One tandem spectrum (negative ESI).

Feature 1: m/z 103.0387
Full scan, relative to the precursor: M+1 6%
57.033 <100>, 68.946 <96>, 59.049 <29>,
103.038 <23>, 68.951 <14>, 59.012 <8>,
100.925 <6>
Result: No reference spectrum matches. Formula: undetermined. Neutral losses: CO2 to 59.049, CH2O2 to 57.033. Retention 32.8 min. Collision energy 21.5.

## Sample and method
Species: Solanum lycopersicum
Instrument: Thermo Q Exactive Plus Orbitrap
Preparation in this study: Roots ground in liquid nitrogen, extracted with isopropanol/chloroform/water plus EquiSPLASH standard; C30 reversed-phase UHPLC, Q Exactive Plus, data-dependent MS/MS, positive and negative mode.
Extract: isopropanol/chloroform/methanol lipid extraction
Method: C30 reversed phase, negative mode
Strain: Moneymaker
Material: roots
Treatment: control (no waterlogging)
Dataset: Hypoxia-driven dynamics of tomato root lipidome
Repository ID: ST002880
